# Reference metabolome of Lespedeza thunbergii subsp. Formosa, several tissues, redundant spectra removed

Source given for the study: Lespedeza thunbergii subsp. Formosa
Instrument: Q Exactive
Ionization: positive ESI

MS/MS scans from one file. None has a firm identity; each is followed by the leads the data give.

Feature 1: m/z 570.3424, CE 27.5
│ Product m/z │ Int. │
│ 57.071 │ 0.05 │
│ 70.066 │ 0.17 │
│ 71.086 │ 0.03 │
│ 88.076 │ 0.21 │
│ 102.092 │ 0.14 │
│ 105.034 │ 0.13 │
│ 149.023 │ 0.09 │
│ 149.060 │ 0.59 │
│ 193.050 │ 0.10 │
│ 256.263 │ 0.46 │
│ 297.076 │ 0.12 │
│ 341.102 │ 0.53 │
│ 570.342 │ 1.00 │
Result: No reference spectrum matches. Formula candidates: C33H48NO7+, score 0.81. Under C33H48NO7+: fragments: 341.102 C19H17O6+, 297.076 C17H13O5+, 256.263 C16H34NO+, 193.050 C10H9O4+, 149.060 C9H9O2+, 149.023 C8H5O3+, 105.034 C7H5O+, 102.092 C5H12NO+, 88.076 C4H10NO+, 71.086 C5H11+, 70.066 C4H8N+, 57.071 C4H9+.

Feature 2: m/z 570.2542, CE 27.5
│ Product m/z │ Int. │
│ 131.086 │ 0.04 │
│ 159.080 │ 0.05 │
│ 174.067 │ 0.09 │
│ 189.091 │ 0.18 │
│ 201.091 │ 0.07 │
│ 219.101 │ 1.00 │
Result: Tentatively 5'-Methoxyisolariciresinol 3alpha-O-beta-glucopyranoside, COc1cc2c(cc1O)C(c1cc(OC)c(O)c(OC)c1)C(COC1OC(CO)C(O)C(O)C1O)C(CO)C2 or a related isomer (C27H36O12, [M+NH4]+).
Annotated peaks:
- 131.086 C10H11+
- 159.080 C11H11O+
- 189.091 C12H13O2+
- 201.091 C13H13O2+
- 219.101 C13H15O3+
Candidates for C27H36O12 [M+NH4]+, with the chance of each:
- 17% 5'-Methoxyisolariciresinol 3alpha-O-beta-glucopyranoside, COc1cc2c(cc1O)C(c1cc(OC)c(O)c(OC)c1)C(COC1OC(CO)C(O)C(O)C1O)C(CO)C2
- 13% Lyoniside, COc1cc(C2c3c(cc(OC)c(O)c3OC)CC(CO)C2COC2OCC(O)C(O)C2O)cc(OC)c1O
- 70% not listed

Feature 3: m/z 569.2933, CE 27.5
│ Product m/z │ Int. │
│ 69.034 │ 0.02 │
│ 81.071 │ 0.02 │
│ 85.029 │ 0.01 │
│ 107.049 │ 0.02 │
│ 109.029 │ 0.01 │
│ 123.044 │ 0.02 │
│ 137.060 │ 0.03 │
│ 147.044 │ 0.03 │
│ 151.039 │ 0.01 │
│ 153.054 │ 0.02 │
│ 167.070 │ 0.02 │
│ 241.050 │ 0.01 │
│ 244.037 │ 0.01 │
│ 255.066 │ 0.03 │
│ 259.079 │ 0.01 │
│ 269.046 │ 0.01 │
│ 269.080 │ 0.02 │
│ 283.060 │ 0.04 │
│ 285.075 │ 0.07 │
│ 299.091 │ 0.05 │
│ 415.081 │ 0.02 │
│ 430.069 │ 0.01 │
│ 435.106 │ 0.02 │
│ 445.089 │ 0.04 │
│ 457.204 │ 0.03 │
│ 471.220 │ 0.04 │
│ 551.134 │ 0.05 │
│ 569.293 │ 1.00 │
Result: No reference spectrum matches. No confident formula. By mass alone: 123.044 C7H7O2+, 109.029 C6H5O2+, 107.049 C7H7O+, 85.029 C4H5O2+, 81.071 C6H9+, 69.034 C4H5O+.

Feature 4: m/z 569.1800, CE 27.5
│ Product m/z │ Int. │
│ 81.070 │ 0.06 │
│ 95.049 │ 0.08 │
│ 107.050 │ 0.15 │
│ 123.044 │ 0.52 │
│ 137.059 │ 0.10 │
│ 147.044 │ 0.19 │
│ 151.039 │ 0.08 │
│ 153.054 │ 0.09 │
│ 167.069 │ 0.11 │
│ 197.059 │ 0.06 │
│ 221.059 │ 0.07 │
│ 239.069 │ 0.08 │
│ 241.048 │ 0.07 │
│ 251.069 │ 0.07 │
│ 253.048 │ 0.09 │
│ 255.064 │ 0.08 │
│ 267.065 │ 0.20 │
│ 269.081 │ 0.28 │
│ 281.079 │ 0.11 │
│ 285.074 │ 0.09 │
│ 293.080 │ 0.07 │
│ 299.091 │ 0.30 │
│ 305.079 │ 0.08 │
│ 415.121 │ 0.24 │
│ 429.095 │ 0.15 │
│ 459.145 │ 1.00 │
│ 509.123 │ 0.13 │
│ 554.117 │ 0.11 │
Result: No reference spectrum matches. No confident formula. By mass alone: 123.044 C7H7O2+, 107.050 C7H7O+, 95.049 C6H7O+, 81.070 C6H9+.

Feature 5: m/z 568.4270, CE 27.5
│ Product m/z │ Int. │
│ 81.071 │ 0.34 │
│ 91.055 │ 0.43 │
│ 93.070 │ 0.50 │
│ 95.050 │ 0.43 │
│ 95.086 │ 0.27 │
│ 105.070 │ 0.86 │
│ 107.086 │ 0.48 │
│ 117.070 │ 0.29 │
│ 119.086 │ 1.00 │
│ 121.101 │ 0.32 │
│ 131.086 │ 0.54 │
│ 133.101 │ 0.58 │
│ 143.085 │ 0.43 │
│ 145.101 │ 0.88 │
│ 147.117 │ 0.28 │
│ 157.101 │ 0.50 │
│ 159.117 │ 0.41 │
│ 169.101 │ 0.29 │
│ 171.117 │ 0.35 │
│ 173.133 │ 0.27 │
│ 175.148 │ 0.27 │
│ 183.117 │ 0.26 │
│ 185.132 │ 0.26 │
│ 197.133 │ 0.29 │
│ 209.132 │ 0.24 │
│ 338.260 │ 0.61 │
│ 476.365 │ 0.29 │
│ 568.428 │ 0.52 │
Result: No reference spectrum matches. Formula candidates: C36H59NO2P+, score 0.10. By mass alone: 173.133 C13H17+, 171.117 C13H15+, 169.101 C13H13+, 159.117 C12H15+, 157.101 C12H13+, 147.117 C11H15+, 145.101 C11H13+, 143.085 C11H11+, 133.101 C10H13+, 131.086 C10H11+, 121.101 C9H13+, 119.086 C9H11+, 117.070 C9H9+, 107.086 C8H11+, 105.070 C8H9+, 95.086 C7H11+, 95.050 C6H7O+, 93.070 C7H9+, 91.055 C7H7+, 81.071 C6H9+. Possible markers: 91.055 (benzyl or tropylium).

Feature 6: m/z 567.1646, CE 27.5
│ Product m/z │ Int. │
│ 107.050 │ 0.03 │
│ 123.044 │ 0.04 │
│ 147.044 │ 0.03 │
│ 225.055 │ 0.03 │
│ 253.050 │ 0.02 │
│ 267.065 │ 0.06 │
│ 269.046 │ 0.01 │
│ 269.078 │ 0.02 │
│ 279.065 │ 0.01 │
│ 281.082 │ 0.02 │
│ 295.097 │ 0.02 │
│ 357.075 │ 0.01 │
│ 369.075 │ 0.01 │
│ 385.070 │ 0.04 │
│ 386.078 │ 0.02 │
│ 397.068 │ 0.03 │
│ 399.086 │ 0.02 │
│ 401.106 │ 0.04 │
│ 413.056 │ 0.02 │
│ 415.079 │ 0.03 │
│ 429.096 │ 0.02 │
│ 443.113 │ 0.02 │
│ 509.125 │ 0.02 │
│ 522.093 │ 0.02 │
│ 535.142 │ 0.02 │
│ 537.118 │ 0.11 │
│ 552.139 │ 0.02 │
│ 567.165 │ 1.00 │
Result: Tentative composition C33H27O9+.
Annotated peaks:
- 107.050 C7H7O+
- 123.044 C7H7O2+
- 147.044 C9H7O2+
- 225.055 C14H9O3+
- 253.050 C15H9O4+
- 267.065 C16H11O4+
- 279.065 C17H11O4+
- 281.082 C17H13O4+
- 295.097 C18H15O4+
- 369.075 C23H13O5+
- 385.070 C23H13O6+
- 386.078 C23H14O6+•
- 399.086 C24H15O6+
- 429.096 C25H17O7+
- 443.113 C26H19O7+
- 509.125 C30H21O8+ (C3H6O lost)
- 535.142 C32H23O8+ (CH4O lost)
- 537.118 C31H21O9+ (C2H6 lost)
- 567.165 precursor

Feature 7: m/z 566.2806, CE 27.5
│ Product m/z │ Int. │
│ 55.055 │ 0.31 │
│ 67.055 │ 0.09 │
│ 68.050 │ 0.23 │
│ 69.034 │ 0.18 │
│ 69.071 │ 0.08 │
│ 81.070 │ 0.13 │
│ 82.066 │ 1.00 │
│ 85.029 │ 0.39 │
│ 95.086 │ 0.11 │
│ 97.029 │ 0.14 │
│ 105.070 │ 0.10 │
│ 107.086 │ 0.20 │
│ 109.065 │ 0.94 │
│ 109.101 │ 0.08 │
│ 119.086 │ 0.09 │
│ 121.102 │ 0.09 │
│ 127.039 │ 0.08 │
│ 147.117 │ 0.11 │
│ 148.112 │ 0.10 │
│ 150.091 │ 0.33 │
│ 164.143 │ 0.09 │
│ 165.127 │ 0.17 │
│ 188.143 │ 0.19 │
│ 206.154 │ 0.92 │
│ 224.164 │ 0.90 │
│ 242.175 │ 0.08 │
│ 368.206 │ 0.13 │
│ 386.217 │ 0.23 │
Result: C25H44NO13+; most likely C25H43NO13 as [M+H]+. No structure assigned.
Annotated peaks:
- 55.055 C4H7+
- 67.055 C5H7+
- 68.050 C4H6N+
- 69.034 C4H5O+
- 69.071 C5H9+
- 81.070 C6H9+
- 82.066 C5H8N+
- 85.029 C4H5O2+
- 95.086 C7H11+
- 97.029 C5H5O2+
- 105.070 C8H9+
- 107.086 C8H11+
- 109.065 C7H9O+
- 109.101 C8H13+
- 119.086 C9H11+
- 121.102 C9H13+
- 127.039 C6H7O3+
- 147.117 C11H15+
- 148.112 C10H14N+
- 150.091 C9H12NO+
- 164.143 C11H18N+
- 165.127 C11H17O+
- 188.143 C13H18N+
- 206.154 C13H20NO+
- 224.164 C13H22NO2+
- 242.175 C13H24NO3+
- 386.217 C19H32NO7+

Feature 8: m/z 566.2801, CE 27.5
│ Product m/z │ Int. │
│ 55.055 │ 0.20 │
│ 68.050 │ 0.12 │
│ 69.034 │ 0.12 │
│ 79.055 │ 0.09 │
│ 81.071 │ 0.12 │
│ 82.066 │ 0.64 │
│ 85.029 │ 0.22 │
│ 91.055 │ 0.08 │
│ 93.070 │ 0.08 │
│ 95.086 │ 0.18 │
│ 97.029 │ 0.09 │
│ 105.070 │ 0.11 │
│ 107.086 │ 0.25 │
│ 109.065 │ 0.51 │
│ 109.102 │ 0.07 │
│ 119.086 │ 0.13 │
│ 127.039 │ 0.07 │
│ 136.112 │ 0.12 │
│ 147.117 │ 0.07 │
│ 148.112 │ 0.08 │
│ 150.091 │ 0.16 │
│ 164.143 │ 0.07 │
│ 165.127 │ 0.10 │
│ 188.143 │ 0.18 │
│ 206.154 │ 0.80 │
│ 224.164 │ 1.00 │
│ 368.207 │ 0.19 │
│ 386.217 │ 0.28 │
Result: C25H44NO13+; most likely C25H43NO13 as [M+H]+. No structure assigned.
Annotated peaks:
- 55.055 C4H7+
- 68.050 C4H6N+
- 69.034 C4H5O+
- 79.055 C6H7+
- 81.071 C6H9+
- 82.066 C5H8N+
- 85.029 C4H5O2+
- 91.055 C7H7+
- 93.070 C7H9+
- 95.086 C7H11+
- 97.029 C5H5O2+
- 105.070 C8H9+
- 107.086 C8H11+
- 109.065 C7H9O+
- 109.102 C8H13+
- 119.086 C9H11+
- 127.039 C6H7O3+
- 136.112 C9H14N+
- 147.117 C11H15+
- 148.112 C10H14N+
- 150.091 C9H12NO+
- 164.143 C11H18N+
- 165.127 C11H17O+
- 188.143 C13H18N+
- 206.154 C13H20NO+
- 224.164 C13H22NO2+
- 368.207 C19H30NO6+
- 386.217 C19H32NO7+

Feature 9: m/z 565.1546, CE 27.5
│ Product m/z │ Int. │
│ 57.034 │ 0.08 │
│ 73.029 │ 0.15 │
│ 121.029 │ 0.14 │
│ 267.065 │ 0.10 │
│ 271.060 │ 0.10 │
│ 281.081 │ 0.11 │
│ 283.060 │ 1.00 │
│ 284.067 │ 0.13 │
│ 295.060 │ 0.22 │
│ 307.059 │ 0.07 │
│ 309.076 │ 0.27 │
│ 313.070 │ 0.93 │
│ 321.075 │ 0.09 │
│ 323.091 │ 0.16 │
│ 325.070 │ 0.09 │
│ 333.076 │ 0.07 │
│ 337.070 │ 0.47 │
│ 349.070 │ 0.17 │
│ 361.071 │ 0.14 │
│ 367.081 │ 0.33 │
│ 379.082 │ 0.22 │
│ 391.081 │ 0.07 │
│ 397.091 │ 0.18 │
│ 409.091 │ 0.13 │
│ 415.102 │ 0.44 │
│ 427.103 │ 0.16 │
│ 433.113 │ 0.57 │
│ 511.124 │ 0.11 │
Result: Tentative composition C26H29O14+. The call may need more than this one scan.
Annotated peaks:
- 57.034 C3H5O+
- 73.029 C3H5O2+
- 121.029 C7H5O2+
- 271.060 C15H11O5+
- 281.081 C17H13O4+
- 283.060 C16H11O5+
- 284.067 C16H12O5+•
- 295.060 C17H11O5+
- 309.076 C18H13O5+
- 313.070 C17H13O6+
- 323.091 C19H15O5+
- 325.070 C18H13O6+
- 337.070 C19H13O6+
- 367.081 C20H15O7+
- 397.091 C21H17O8+
- 415.102 C21H19O9+
- 427.103 C22H19O9+
- 433.113 C21H21O10+
- 511.124 C26H23O11+ (3 H2O lost)

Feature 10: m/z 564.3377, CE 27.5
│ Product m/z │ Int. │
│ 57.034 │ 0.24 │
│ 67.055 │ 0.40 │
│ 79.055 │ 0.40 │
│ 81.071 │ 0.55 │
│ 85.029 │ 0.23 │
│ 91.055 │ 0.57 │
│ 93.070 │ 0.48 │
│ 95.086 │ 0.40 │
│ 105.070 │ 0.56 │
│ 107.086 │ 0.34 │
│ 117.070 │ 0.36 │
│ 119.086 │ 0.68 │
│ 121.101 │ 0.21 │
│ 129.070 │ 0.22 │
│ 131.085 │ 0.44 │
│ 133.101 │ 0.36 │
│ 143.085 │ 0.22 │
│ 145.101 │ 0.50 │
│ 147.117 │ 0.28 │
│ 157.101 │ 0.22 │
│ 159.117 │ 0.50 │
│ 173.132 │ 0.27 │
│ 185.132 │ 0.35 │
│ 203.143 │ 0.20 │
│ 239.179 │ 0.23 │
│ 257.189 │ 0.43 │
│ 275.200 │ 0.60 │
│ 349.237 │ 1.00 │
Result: C27H50NO11+; most likely C27H46O11 as [M+NH4]+. No structure assigned.
Annotated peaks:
- 57.034 C3H5O+
- 67.055 C5H7+
- 79.055 C6H7+
- 81.071 C6H9+
- 85.029 C4H5O2+
- 91.055 C7H7+
- 93.070 C7H9+
- 95.086 C7H11+
- 105.070 C8H9+
- 107.086 C8H11+
- 117.070 C9H9+
- 119.086 C9H11+
- 121.101 C9H13+
- 129.070 C10H9+
- 131.085 C10H11+
- 133.101 C10H13+
- 143.085 C11H11+
- 145.101 C11H13+
- 147.117 C11H15+
- 157.101 C12H13+
- 159.117 C12H15+
- 173.132 C13H17+
- 185.132 C14H17+
- 203.143 C14H19O+
- 239.179 C18H23+
- 275.200 C18H27O2+

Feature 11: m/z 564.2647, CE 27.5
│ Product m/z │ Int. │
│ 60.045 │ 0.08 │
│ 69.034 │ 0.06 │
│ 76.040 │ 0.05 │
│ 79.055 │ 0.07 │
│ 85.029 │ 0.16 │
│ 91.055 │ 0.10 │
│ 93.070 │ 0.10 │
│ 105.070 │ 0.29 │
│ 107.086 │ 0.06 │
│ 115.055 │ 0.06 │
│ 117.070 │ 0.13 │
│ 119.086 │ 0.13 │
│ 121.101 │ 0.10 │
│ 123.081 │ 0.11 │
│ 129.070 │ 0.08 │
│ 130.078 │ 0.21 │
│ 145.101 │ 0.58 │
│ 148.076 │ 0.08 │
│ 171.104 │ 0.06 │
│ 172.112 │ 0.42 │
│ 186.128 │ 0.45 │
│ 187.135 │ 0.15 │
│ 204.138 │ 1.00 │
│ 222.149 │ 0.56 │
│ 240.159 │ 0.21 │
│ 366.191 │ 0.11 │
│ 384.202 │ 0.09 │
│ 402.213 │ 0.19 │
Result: Tentative composition C25H42NO13+.
Annotated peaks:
- 60.045 C2H6NO+
- 69.034 C4H5O+
- 76.040 C2H6NO2+
- 79.055 C6H7+
- 85.029 C4H5O2+
- 91.055 C7H7+
- 93.070 C7H9+
- 105.070 C8H9+
- 107.086 C8H11+
- 115.055 C9H7+
- 117.070 C9H9+
- 119.086 C9H11+
- 121.101 C9H13+
- 123.081 C8H11O+
- 129.070 C10H9+
- 130.078 C10H10+•
- 145.101 C11H13+
- 148.076 C9H10NO+
- 172.112 C12H14N+
- 186.128 C13H16N+
- 187.135 C13H17N+•
- 204.138 C13H18NO+
- 222.149 C13H20NO2+
- 240.159 C13H22NO3+
- 366.191 C19H28NO6+
- 384.202 C19H30NO7+
- 402.213 C19H32NO8+

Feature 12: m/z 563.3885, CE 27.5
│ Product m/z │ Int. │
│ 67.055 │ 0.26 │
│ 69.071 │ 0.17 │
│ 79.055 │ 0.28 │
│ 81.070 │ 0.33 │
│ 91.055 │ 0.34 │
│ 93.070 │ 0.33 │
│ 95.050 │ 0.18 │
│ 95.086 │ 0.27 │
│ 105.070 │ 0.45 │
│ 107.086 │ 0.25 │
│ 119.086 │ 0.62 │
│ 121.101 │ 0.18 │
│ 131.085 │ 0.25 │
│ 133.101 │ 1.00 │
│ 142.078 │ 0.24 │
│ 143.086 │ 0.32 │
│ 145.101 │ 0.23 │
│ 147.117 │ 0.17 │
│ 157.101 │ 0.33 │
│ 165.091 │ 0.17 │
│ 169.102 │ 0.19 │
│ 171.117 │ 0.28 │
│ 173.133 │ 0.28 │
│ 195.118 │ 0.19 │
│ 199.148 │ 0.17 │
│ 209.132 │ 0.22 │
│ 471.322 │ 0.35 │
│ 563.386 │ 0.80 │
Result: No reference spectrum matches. Formula candidates: C40H51O2+, score 0.83; C28H55N2O9+, score 0.17. Top candidate: [M+H]+ of C40H50O2. Under C40H51O2+: fragment formulas: 209.132 C16H17+, 199.148 C15H19+, 195.118 C15H15+, 173.133 C13H17+, 171.117 C13H15+, 169.102 C13H13+, 165.091 C10H13O2+, 157.101 C12H13+, 147.117 C11H15+, 145.101 C11H13+, 143.086 C11H11+, 133.101 C10H13+, 131.085 C10H11+, 121.101 C9H13+, 119.086 C9H11+, 107.086 C8H11+, 105.070 C8H9+, 95.086 C7H11+, 95.050 C6H7O+, 93.070 C7H9+, 91.055 C7H7+, 81.070 C6H9+, 79.055 C6H7+, 69.071 C5H9+, 67.055 C5H7+.

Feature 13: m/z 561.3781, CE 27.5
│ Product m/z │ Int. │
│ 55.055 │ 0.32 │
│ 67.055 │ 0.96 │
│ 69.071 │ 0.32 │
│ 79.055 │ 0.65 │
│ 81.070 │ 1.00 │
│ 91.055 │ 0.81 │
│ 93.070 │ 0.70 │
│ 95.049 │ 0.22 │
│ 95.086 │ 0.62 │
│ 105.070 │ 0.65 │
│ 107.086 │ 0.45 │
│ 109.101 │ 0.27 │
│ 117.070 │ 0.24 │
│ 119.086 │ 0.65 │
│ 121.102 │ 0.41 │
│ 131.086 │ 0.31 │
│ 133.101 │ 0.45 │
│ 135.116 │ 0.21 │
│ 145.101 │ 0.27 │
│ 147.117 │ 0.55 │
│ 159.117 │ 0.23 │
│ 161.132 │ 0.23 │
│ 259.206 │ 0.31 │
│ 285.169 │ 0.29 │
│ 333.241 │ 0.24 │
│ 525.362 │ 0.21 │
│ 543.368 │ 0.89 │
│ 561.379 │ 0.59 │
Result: C33H53O7+; most likely C33H52O7 as [M+H]+. No structure assigned.
Annotated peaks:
- 55.055 C4H7+
- 67.055 C5H7+
- 69.071 C5H9+
- 79.055 C6H7+
- 81.070 C6H9+
- 91.055 C7H7+
- 93.070 C7H9+
- 95.049 C6H7O+
- 95.086 C7H11+
- 105.070 C8H9+
- 107.086 C8H11+
- 109.101 C8H13+
- 117.070 C9H9+
- 119.086 C9H11+
- 121.102 C9H13+
- 131.086 C10H11+
- 133.101 C10H13+
- 135.116 C10H15+
- 145.101 C11H13+
- 147.117 C11H15+
- 159.117 C12H15+
- 161.132 C12H17+
- 259.206 C18H27O+
- 285.169 C15H25O5+
- 543.368 C33H51O6+ (H2O lost)
- 561.379 precursor

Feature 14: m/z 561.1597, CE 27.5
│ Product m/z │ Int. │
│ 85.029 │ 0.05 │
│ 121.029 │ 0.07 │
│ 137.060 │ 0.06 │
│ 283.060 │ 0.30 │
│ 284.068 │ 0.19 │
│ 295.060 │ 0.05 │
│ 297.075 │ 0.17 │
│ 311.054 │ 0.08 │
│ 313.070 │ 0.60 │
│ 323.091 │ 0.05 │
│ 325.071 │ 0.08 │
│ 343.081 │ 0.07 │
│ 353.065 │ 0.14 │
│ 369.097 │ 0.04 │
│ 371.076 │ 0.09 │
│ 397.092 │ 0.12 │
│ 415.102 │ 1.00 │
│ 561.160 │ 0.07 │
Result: C27H29O13+; most likely C27H28O13 as [M+H]+. No structure assigned.
Annotated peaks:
- 85.029 C4H5O2+
- 121.029 C7H5O2+
- 137.060 C8H9O2+
- 283.060 C16H11O5+
- 284.068 C16H12O5+•
- 295.060 C17H11O5+
- 297.075 C17H13O5+
- 311.054 C17H11O6+
- 313.070 C17H13O6+
- 323.091 C19H15O5+
- 325.071 C18H13O6+
- 343.081 C18H15O7+
- 353.065 C19H13O7+
- 369.097 C20H17O7+
- 371.076 C19H15O8+
- 397.092 C21H17O8+
- 415.102 C21H19O9+
- 561.160 precursor
Candidates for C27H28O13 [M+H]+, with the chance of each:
- 30% Apimaysin, CC1OC(c2c(O)cc3oc(-c4ccc(O)cc4)cc(=O)c3c2O)C(OC2OC(C)C(O)C(O)C2O)C(O)C1=O
- 24% CC1OC(c2c(O)cc(O)c3c(=O)cc(-c4ccc(O)cc4)oc23)C(OC2OC(C)C(O)C(O)C2O)C(=O)C1O
- 46% not listed

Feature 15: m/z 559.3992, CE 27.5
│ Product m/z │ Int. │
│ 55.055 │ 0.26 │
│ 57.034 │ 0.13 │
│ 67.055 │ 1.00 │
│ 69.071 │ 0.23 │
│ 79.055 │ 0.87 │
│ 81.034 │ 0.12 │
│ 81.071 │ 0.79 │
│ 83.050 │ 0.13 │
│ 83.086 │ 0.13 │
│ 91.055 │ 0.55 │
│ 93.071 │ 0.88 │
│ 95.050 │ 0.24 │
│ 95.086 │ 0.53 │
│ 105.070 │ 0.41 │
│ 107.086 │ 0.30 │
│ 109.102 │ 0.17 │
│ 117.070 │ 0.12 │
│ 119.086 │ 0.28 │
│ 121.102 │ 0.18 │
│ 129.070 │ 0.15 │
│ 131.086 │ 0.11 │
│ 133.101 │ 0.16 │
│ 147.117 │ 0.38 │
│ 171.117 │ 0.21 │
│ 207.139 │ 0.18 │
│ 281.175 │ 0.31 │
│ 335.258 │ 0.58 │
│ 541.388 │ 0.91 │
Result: Tentative composition C34H55O6+.
Annotated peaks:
- 55.055 C4H7+
- 57.034 C3H5O+
- 67.055 C5H7+
- 69.071 C5H9+
- 79.055 C6H7+
- 81.034 C5H5O+
- 81.071 C6H9+
- 83.050 C5H7O+
- 83.086 C6H11+
- 91.055 C7H7+
- 93.071 C7H9+
- 95.050 C6H7O+
- 95.086 C7H11+
- 105.070 C8H9+
- 107.086 C8H11+
- 109.102 C8H13+
- 117.070 C9H9+
- 119.086 C9H11+
- 121.102 C9H13+
- 129.070 C10H9+
- 131.086 C10H11+
- 133.101 C10H13+
- 147.117 C11H15+
- 171.117 C13H15+
- 207.139 C13H19O2+
- 281.175 C16H25O4+
- 335.258 C21H35O3+
- 541.388 C34H53O5+ (H2O lost)

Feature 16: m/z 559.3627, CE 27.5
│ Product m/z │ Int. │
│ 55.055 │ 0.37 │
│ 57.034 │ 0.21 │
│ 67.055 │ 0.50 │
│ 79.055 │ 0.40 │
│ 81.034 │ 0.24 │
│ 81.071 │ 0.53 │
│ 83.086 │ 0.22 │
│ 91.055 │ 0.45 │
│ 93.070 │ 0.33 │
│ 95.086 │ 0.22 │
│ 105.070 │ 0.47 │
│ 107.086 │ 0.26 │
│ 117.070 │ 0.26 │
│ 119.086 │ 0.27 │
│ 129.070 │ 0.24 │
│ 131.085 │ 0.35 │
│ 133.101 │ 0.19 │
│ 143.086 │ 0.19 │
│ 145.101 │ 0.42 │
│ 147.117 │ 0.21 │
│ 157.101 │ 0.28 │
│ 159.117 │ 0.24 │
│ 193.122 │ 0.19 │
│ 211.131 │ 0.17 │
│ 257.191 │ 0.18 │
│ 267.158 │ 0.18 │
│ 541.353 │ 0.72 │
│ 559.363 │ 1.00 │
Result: Tentative composition C33H51O7+.
Annotated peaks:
- 55.055 C4H7+
- 57.034 C3H5O+
- 67.055 C5H7+
- 79.055 C6H7+
- 81.034 C5H5O+
- 81.071 C6H9+
- 83.086 C6H11+
- 91.055 C7H7+
- 93.070 C7H9+
- 95.086 C7H11+
- 105.070 C8H9+
- 107.086 C8H11+
- 117.070 C9H9+
- 119.086 C9H11+
- 129.070 C10H9+
- 131.085 C10H11+
- 133.101 C10H13+
- 143.086 C11H11+
- 145.101 C11H13+
- 147.117 C11H15+
- 157.101 C12H13+
- 159.117 C12H15+
- 193.122 C12H17O2+
- 257.191 C18H25O+
- 541.353 C33H49O6+ (H2O lost)
- 559.363 precursor

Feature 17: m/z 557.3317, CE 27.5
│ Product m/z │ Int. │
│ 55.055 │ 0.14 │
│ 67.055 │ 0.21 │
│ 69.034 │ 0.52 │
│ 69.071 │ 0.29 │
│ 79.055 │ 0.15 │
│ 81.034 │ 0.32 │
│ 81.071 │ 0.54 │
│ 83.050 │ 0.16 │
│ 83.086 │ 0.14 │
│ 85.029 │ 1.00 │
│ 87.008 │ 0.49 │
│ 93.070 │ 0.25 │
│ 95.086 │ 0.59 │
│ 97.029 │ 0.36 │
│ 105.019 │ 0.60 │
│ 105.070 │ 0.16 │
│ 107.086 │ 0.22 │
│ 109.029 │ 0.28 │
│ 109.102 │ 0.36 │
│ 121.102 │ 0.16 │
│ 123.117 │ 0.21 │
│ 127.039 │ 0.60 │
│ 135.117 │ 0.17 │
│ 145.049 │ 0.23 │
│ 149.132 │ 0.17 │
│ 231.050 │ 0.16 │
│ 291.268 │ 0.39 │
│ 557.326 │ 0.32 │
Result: C29H49O10+; most likely C29H48O10 as [M+H]+. No structure assigned.
Annotated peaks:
- 55.055 C4H7+
- 67.055 C5H7+
- 69.034 C4H5O+
- 69.071 C5H9+
- 79.055 C6H7+
- 81.034 C5H5O+
- 81.071 C6H9+
- 83.050 C5H7O+
- 83.086 C6H11+
- 85.029 C4H5O2+
- 87.008 C3H3O3+
- 93.070 C7H9+
- 95.086 C7H11+
- 97.029 C5H5O2+
- 105.019 C3H5O4+
- 105.070 C8H9+
- 107.086 C8H11+
- 109.029 C6H5O2+
- 109.102 C8H13+
- 121.102 C9H13+
- 123.117 C9H15+
- 127.039 C6H7O3+
- 135.117 C10H15+
- 145.049 C6H9O4+
- 149.132 C11H17+
- 231.050 C9H11O7+
- 291.268 C20H35O+

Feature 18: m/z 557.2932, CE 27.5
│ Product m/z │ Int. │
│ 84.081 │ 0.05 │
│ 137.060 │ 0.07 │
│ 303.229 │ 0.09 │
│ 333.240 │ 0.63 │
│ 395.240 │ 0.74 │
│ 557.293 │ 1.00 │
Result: Tentative composition C26H46NaO11+.
Annotated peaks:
- 137.060 C8H9O2+
- 303.229 C18H32NaO2+
- 333.240 C19H34NaO3+
- 395.240 C20H36NaO6+
- 557.293 precursor

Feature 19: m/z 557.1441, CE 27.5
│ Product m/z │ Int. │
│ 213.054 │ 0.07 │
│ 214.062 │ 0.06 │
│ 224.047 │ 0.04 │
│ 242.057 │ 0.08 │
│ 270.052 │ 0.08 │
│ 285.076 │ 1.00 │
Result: Tentative composition C31H25O10+.
Annotated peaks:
- 213.054 C13H9O3+
- 285.076 C16H13O5+
